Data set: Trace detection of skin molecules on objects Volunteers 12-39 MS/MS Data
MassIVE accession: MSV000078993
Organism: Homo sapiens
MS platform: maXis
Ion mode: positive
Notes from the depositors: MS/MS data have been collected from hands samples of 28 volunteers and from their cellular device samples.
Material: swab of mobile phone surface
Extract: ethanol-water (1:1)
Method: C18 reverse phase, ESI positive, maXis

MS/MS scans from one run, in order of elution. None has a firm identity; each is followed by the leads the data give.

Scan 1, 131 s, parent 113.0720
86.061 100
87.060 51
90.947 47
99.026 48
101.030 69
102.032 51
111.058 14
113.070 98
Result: Composition C5H9N2O+; not identified further. This scan alone may not settle the call.

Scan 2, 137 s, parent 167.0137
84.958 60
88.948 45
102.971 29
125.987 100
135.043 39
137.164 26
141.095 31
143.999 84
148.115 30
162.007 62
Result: Reads as calcium adduct ion (CaC5H7N2O2+).

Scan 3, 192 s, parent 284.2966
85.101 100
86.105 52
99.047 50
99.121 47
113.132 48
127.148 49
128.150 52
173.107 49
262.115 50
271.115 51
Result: Ion formula probably C18H38NO+. Much of the strong signal is not assigned to this ion.

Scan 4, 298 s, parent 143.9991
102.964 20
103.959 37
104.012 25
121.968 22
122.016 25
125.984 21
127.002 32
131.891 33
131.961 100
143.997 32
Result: Likely inorganic or metal-containing ion.

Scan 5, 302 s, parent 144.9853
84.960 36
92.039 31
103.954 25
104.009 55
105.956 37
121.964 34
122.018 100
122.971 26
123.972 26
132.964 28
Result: Likely inorganic or metal-containing ion.

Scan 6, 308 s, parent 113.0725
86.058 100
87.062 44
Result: Ion C5H9N2O+, likely [M+H]+ of C5H8N2O; structure open. Much of the strong signal is not assigned to this ion.

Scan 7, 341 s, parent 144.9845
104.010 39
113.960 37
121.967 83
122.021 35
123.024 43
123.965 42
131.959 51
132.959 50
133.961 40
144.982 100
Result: Likely inorganic or metal-containing ion.

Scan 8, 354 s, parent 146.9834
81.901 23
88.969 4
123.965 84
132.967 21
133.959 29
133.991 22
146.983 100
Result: Likely inorganic or metal-containing ion.

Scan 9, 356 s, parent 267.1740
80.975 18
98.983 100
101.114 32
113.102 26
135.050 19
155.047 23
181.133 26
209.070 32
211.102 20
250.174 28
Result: Ion formula probably C12H28O4P+.

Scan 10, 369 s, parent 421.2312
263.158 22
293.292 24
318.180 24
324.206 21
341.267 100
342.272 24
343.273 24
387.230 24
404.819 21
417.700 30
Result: Ion formula probably C18H39NaO7P+. This scan alone may not settle the call. Much of the strong signal is not assigned to this ion.

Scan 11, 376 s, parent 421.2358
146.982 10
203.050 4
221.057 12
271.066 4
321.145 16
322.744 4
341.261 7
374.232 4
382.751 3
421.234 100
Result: Tentatively Tri(butoxyethyl)phosphate, CCCCOCCOP(=O)(OCCOCCCC)OCCOCCCC (C18H39O7P, [M+Na]+).

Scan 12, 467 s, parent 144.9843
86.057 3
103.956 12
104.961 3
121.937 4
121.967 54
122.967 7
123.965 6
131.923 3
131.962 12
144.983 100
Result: Reads as chromium adduct ion (CrC2H7NO3+).

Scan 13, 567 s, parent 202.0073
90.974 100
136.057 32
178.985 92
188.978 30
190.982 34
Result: Likely inorganic or metal-containing ion.

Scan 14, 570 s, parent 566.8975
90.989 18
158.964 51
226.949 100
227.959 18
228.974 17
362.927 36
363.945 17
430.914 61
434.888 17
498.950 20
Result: Likely inorganic or metal-containing ion.
